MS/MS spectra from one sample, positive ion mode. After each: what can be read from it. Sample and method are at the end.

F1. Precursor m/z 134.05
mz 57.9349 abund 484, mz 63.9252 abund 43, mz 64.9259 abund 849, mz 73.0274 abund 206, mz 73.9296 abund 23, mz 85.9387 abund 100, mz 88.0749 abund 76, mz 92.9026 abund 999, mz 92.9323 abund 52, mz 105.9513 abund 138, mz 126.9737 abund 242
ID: Reads as inorganic or metal-containing ion. A better scan would help confirm this. Eluted at 18.6 min.

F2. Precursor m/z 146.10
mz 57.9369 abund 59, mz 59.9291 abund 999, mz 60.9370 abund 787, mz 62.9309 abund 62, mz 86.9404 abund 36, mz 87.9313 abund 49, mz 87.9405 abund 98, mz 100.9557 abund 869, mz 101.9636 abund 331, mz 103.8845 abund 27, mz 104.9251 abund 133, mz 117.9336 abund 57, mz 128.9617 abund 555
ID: Reads as inorganic or metal-containing ion. Eluted at 18.6 min.

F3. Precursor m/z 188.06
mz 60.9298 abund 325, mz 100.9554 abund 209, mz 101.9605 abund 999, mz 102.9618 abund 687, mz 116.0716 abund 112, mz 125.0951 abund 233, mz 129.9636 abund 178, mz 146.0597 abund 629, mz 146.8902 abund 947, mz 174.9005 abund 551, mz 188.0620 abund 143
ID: Reads as inorganic or metal-containing ion. A better scan would help confirm this. Eluted at 18.6 min.

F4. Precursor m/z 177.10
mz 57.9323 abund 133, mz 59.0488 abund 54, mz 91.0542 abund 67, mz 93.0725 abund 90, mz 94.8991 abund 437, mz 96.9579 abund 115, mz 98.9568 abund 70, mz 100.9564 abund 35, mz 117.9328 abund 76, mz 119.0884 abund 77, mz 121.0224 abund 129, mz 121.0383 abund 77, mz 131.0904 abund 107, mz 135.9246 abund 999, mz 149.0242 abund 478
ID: Fragments with one fitting formula: 59.0488 C3H7O+. No confident formula. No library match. Eluted at 18.6 min.

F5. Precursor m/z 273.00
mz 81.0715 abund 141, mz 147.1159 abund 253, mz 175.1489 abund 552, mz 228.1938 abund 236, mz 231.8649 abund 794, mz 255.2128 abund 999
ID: Reads as inorganic or metal-containing ion. A better scan would help confirm this. Eluted at 18.6 min.

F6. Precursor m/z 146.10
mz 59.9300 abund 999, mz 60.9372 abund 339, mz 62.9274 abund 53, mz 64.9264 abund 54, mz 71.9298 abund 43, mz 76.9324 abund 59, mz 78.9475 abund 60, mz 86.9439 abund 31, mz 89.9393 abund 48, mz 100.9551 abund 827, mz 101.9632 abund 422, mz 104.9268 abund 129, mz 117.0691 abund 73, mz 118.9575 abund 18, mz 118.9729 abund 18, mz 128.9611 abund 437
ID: Reads as inorganic or metal-containing ion. Eluted at 18.6 min.

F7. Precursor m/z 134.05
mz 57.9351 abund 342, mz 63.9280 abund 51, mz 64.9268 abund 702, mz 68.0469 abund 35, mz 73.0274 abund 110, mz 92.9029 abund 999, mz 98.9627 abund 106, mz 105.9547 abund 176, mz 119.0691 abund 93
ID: Reads as inorganic or metal-containing ion. Eluted at 18.6 min.

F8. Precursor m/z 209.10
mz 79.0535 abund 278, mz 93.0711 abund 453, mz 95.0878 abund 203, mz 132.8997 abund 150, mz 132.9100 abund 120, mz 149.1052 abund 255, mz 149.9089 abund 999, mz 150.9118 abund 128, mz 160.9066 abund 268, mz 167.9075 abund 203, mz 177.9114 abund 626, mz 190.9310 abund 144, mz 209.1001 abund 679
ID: Reads as inorganic or metal-containing ion. A better scan would help confirm this. Eluted at 18.6 min.

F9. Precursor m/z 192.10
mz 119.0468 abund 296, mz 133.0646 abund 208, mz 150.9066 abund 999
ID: Reads as inorganic or metal-containing ion. A better scan would help confirm this. Eluted at 18.6 min.

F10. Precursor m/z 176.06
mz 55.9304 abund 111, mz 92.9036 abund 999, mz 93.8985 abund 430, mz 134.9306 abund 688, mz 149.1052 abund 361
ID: Reads as inorganic or metal-containing ion. Eluted at 18.6 min.

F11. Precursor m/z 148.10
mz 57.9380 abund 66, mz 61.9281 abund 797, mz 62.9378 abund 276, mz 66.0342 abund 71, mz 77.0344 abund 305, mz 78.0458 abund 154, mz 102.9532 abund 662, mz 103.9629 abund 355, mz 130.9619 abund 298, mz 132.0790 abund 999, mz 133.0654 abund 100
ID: Reads as inorganic or metal-containing ion. Eluted at 18.6 min.

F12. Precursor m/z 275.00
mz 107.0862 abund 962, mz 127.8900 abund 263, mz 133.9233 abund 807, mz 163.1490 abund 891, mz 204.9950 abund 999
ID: Reads as inorganic or metal-containing ion. A better scan would help confirm this. Eluted at 18.6 min.

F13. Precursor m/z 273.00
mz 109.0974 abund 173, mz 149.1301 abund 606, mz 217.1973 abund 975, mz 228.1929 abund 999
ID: Reads as inorganic or metal-containing ion. A better scan would help confirm this. Eluted at 18.6 min.

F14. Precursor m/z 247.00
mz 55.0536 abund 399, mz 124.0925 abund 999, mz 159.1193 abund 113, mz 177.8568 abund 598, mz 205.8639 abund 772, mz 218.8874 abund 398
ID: Reads as inorganic or metal-containing ion. Eluted at 18.6 min.

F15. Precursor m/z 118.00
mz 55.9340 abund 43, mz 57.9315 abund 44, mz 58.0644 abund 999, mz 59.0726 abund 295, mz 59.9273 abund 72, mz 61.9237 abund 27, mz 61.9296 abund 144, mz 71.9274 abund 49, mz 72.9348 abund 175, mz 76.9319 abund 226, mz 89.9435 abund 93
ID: Reads as inorganic or metal-containing ion. A better scan would help confirm this. Eluted at 18.6 min.

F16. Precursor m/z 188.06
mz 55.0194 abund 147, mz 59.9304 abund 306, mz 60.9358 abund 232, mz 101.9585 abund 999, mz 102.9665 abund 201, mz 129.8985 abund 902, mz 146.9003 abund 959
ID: Reads as inorganic or metal-containing ion. Eluted at 18.6 min.

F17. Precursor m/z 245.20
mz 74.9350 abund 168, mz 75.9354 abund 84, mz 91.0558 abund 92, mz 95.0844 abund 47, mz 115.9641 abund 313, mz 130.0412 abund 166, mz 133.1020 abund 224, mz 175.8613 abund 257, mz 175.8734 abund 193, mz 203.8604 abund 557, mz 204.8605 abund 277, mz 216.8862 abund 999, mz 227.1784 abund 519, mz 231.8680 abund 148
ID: Reads as inorganic or metal-containing ion. A better scan would help confirm this. Eluted at 18.6 min.

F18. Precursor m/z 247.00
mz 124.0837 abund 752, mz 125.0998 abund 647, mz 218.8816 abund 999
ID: Reads as inorganic or metal-containing ion. A better scan would help confirm this. Eluted at 18.6 min.

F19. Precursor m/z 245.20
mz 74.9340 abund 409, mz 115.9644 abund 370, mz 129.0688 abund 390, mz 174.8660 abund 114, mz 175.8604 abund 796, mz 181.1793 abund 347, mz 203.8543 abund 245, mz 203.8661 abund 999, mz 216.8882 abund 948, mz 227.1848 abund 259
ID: Reads as inorganic or metal-containing ion. Eluted at 18.6 min.

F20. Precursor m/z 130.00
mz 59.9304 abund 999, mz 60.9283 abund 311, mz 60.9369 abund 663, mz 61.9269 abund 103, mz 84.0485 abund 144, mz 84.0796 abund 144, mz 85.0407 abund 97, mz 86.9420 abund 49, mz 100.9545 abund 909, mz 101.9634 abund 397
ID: Reads as inorganic or metal-containing ion. Eluted at 18.6 min.

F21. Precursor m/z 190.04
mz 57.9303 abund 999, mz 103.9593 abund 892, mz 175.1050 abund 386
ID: Reads as inorganic or metal-containing ion. A better scan would help confirm this. Eluted at 18.6 min.

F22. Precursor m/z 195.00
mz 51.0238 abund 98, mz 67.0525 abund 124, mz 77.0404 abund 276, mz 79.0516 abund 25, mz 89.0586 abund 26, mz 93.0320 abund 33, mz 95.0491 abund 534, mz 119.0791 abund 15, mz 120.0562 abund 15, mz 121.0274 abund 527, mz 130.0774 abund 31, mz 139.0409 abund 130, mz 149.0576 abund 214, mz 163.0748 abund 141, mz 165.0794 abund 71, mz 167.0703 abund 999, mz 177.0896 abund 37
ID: No confident formula. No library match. Eluted at 18.6 min.

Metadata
Sample origin: Mus musculus
Acquired on: ABI Sciex 5600 TripleTOF
Preparation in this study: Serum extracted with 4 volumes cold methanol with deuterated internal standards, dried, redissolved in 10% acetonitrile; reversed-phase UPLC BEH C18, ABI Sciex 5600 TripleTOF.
This injection: treatment: none (chow diet); material: serum; genotype: Ahr heterozygous (Ahr+/-); chromatography: Reversed phase; ACQUITY UPLC BEH C18 (100 x 2.1mm,1.7um)
Study: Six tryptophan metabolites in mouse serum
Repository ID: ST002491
